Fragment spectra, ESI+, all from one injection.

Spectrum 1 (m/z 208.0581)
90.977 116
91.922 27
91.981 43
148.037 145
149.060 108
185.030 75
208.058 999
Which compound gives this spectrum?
Ion formula C8H11NNaO4+; adduct and structure open. This ion alone may not settle the call. Elutes at 0.9 min.

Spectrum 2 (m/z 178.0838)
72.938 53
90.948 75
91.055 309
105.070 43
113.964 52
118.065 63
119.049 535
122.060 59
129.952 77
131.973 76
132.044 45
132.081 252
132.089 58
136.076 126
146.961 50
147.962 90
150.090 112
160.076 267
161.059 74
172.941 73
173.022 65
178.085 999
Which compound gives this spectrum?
Neutral losses: NH3 to 161.059. Fragments with one fitting formula: 136.076 C8H10NO+, 122.060 C7H8NO+. Elutes at 0.6 min.

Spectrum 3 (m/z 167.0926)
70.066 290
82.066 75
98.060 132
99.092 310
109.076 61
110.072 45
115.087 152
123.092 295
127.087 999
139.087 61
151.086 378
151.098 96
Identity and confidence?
Best ion formula, uncertain: C7H11N4O+. Elutes at 1.1 min.
Annotated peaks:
  127.087 C6H11N2O+ (loss of CN2)
  110.072 C5H8N3+ (loss of C2H3NO)
  109.076 C6H9N2+ (loss of CH2N2O)
  99.092 C5H11N2+ (loss of C2N2O)
  98.060 C5H8NO+ (loss of C2H3N3)
  82.066 C5H8N+ (loss of C2H3N3O)
  70.066 C4H8N+ (loss of C3H3N3O)

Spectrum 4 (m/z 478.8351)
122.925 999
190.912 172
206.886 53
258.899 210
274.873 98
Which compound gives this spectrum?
Likely inorganic or metal-containing ion. Elutes at 1.1 min.

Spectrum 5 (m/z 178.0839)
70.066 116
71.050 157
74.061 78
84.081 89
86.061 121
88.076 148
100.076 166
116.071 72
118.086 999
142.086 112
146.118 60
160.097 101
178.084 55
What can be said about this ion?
Ranked ion formulas (unconfirmed): C8H13NNaO2+ 0.10. Fragments with one fitting formula: 142.086 C7H12NO2+, 116.071 C5H10NO2+, 100.076 C5H10NO+, 88.076 C4H10NO+, 86.061 C4H8NO+, 84.081 C5H10N+. Elutes at 1.1 min.

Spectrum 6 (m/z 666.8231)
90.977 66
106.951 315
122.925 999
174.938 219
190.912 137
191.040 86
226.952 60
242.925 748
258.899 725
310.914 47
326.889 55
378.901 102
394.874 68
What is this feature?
Likely inorganic or metal-containing ion. Elutes at 1.1 min.

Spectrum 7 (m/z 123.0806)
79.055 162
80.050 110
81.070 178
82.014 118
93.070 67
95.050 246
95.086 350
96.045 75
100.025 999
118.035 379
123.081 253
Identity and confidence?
Best ion formula, uncertain: C8H11O+. This ion alone may not settle the call. Elutes at 0.8 min.

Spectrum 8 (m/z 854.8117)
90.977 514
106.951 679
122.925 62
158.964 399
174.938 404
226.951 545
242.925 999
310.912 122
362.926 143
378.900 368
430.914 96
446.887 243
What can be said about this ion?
Likely salt cluster ion: C12H12O24Na12K+. Elutes at 1.0 min.

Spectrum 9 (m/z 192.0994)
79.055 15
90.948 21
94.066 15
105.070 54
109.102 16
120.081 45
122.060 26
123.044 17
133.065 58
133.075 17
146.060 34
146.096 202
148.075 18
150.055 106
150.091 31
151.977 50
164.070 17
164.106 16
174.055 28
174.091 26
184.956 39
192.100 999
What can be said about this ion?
Fragments with one fitting formula: 122.060 C7H8NO+, 120.081 C8H10N+, 109.102 C8H13+, 94.066 C6H8N+, 79.055 C6H7+. Elutes at 0.6 min.

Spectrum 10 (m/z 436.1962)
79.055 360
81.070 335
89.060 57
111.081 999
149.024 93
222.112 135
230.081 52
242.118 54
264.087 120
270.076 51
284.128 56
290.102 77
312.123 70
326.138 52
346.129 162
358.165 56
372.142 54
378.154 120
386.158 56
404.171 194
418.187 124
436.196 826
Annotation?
Best ion formula, uncertain: C22H30NO8+. Elutes at 0.6 min.
Annotated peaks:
  436.196 C22H30NO8+ (precursor)
  418.187 C22H28NO7+ (loss of H2O)
  404.171 C21H26NO7+ (loss of CH4O)
  378.154 C19H24NO7+ (loss of C3H6O)
  358.165 C20H24NO5+ (loss of C2H6O3)
  346.129 C18H20NO6+ (loss of C4H10O2)
  326.138 C19H20NO4+ (loss of C3H10O4)
  290.102 C15H16NO5+ (loss of C7H14O3)
  284.128 C17H18NO3+ (loss of C5H12O5)
  264.087 C13H14NO5+ (loss of C9H16O3)
  242.118 C15H16NO2+ (loss of C7H14O6)
  230.081 C13H12NO3+
  222.112 C12H16NO3+
  149.024 C8H5O3+
  111.081 C7H11O+
  89.060 C4H9O2+
  81.070 C6H9+
  79.055 C6H7+

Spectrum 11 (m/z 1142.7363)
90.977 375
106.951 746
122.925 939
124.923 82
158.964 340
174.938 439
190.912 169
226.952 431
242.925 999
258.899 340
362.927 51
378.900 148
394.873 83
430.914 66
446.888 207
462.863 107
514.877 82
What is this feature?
Likely salt cluster ion: C16H16O32Na15K2+. Elutes at 1.0 min.

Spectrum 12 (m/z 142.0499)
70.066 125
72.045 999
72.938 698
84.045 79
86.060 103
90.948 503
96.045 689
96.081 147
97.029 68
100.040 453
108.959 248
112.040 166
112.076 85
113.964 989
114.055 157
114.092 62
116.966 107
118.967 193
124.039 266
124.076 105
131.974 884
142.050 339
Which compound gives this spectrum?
C6H8NO3+; most likely C6H7NO3 as [M+H]+. No structure assigned. Elutes at 0.7 min.

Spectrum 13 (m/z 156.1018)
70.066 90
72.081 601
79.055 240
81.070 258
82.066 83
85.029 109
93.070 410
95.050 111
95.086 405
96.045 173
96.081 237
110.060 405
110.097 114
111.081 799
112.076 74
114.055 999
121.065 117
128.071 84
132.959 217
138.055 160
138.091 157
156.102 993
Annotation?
C8H14NO2+; most likely C8H13NO2 as [M+H]+. No structure assigned. Elutes at 0.8 min.
Annotated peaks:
  156.102 C8H14NO2+ (precursor)
  138.091 C8H12NO+ (loss of H2O)
  128.071 C6H10NO2+ (loss of C2H4)
  121.065 C8H9O+ (loss of H2O + NH3)
  114.055 C5H8NO2+ (loss of C3H6)
  112.076 C6H10NO+ (loss of C2H4O)
  111.081 C7H11O+ (loss of CH3NO)
  110.097 C7H12N+ (loss of CH2O2)
  110.060 C6H8NO+ (loss of C2H6O)
  96.081 C6H10N+ (loss of C2H4O2)
  96.045 C5H6NO+ (loss of C3H8O)
  95.086 C7H11+ (loss of CH3NO2)
  95.050 C6H7O+ (loss of C2H7NO)
  93.070 C7H9+ (loss of CH5NO2)
  85.029 C4H5O2+ (loss of C4H9N)
  82.066 C5H8N+ (loss of C3H6O2)
  81.070 C6H9+ (loss of C2H5NO2)
  79.055 C6H7+ (loss of C2H7NO2)
  72.081 C4H10N+ (loss of C4H4O2)
  70.066 C4H8N+ (loss of C4H6O2)

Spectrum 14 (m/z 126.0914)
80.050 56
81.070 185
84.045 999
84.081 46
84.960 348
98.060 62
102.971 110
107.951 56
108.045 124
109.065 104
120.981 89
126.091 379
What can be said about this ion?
C7H12NO+; most likely C7H11NO as [M+H]+. No structure assigned. Elutes at 0.8 min.
Annotated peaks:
  126.091 C7H12NO+ (precursor)
  109.065 C7H9O+ (loss of NH3)
  98.060 C5H8NO+ (loss of C2H4)
  84.081 C5H10N+ (loss of C2H2O)
  84.045 C4H6NO+ (loss of C3H6)
  81.070 C6H9+ (loss of CH3NO)
  80.050 C5H6N+ (loss of C2H6O)

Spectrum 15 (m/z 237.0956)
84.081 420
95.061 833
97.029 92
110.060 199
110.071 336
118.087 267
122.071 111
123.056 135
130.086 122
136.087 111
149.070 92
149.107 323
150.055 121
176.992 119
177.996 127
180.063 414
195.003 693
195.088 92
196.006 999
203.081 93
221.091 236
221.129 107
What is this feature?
C8H14N4NaO3+; most likely C8H14N4O3 as [M+Na]+. No structure assigned. This ion alone may not settle the call. Elutes at 1.1 min.
Annotated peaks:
  195.088 C8H11N4O2+ (loss of H3NaO)
  180.063 C7H11NNaO3+ (loss of CH3N3)
  149.070 C8H9N2O+ (loss of H5N2NaO2)
  136.087 C7H10N3+ (loss of CH4NNaO3)
  130.086 C6H12NO2+ (loss of C2H2N3NaO)
  123.056 C6H7N2O+ (loss of C2H7N2NaO2)
  122.071 C6H8N3+ (loss of C2H6NNaO3)
  118.087 C5H12NO2+ (loss of C3H2N3NaO)
  110.071 C5H8N3+ (loss of C3H6NNaO3)
  110.060 C6H8NO+ (loss of C2H6N3NaO2)
  97.029 C5H5O2+ (loss of C3H9N4NaO)
  95.061 C5H7N2+ (loss of C3H7N2NaO3)
  84.081 C5H10N+ (loss of C3H4N3NaO3)

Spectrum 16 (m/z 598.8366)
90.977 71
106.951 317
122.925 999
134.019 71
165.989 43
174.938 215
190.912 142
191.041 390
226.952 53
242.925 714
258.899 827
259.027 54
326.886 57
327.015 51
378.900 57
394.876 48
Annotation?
Likely inorganic or metal-containing ion. Elutes at 1.1 min.

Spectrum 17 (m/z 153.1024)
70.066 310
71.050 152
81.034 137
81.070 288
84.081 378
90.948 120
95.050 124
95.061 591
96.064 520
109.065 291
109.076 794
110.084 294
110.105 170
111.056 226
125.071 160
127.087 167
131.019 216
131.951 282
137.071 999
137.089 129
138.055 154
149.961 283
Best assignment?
Best ion formula, uncertain: C8H13N2O+. Elutes at 1.1 min.
Annotated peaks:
  137.071 C7H9N2O+ (loss of CH4)
  127.087 C6H11N2O+ (loss of C2H2)
  125.071 C6H9N2O+ (loss of C2H4)
  111.056 C5H7N2O+ (loss of C3H6)
  109.076 C6H9N2+ (loss of C2H4O)
  109.065 C7H9O+ (loss of CH4N2)
  95.061 C5H7N2+ (loss of C3H6O)
  95.050 C6H7O+ (loss of C2H6N2)
  84.081 C5H10N+ (loss of C3H3NO)
  81.070 C6H9+ (loss of C2H4N2O)
  81.034 C5H5O+ (loss of C3H8N2)
  71.050 C4H7O+ (loss of C4H6N2)
  70.066 C4H8N+ (loss of C4H5NO)

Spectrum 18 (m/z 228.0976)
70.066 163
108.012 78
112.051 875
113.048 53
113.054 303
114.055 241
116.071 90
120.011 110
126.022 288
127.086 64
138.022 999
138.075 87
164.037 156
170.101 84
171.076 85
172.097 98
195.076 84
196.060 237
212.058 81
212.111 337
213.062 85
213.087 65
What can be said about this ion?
Best ion formula, uncertain: C9H14N3O4+. The call may need more than this one scan. Elutes at 1.2 min.
Structure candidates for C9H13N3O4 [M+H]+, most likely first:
  Deoxycytidine, N=c1ccn(C2CC(O)C(CO)O2)c(O)n1 (0.37)
  none of these (0.63)
Annotated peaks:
  172.097 C8H14NO3+ (loss of CN2O)
  171.076 C7H11N2O3+ (loss of C2H3NO)
  127.086 C6H11N2O+ (loss of C3H3NO3)
  116.071 C5H10NO2+ (loss of C4H4N2O2)
  112.051 C4H6N3O+ (loss of C5H8O3)
  70.066 C4H8N+ (loss of C5H6N2O4)

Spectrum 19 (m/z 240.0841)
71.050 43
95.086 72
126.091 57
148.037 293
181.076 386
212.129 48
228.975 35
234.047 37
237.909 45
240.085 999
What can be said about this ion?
Fragments with one fitting formula: 126.091 C7H12NO+, 71.050 C4H7O+. Elutes at 0.6 min.

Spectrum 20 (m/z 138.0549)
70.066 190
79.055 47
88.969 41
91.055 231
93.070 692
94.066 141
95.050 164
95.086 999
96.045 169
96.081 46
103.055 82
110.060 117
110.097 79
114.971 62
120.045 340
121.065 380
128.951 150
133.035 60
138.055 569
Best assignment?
Ion formula C7H8NO2+; adduct and structure open. Elutes at 0.8 min.

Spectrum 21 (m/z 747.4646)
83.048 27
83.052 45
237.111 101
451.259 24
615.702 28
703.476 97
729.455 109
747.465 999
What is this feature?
Likely Nigericin, COC1CC(CC2CCC(C)C(C(C)C(=O)O)O2)OC2(OC(C)(C3CCC(C)(C4OC(C5OC(O)(CO)C(C)CC5C)CC4C)O3)CC2C)C1C or a close isomer (C40H68O11, [M+Na]+). Elutes at 0.7 min.
Structure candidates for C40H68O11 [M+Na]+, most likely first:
  Nigericin, COC1CC(CC2CCC(C)C(C(C)C(=O)O)O2)OC2(OC(C)(C3CCC(C)(C4OC(C5OC(O)(CO)C(C)CC5C)CC4C)O3)CC2C)C1C (0.43)
  Abierixin, COC1CC(CC(O)CCC(C)C=C(C)C(=O)O)OC2(OC(C)(C3CCC(C)(C4OC(C5OC(O)(CO)C(C)CC5C)CC4C)O3)CC2C)C1C (0.10)
  COC1CC(CC2CCC(C)C(C(C)C(=O)O)O2)OC2(OC(C)(C3CCC(C)(C4OC(C5OC(O)(O)C(C)(O)CC5C)CC4C)C3)CC2C)C1C (in silico) (0.04)
  none of these (0.43)
Annotated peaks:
  747.465 C40H68NaO11+ (precursor)
  729.455 C40H66NaO10+ (loss of H2O)
  703.476 C39H68NaO9+ (loss of CO2)
  237.111 C11H18NaO4+
  83.048 C5H7O+

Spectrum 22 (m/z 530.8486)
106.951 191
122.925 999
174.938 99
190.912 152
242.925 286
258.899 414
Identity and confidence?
Likely inorganic or metal-containing ion. Elutes at 1.0 min.

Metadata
MS platform: Q Exactive
Run type: medium control
Extract: ethyl acetate
Medium: modified MYM agar
Title: Streptomyces scabiei 87.22 MYMm/YMSm/OBA positive and negative ionization mode
Keywords: plant pathogen Streptomyces scabiei
Accession: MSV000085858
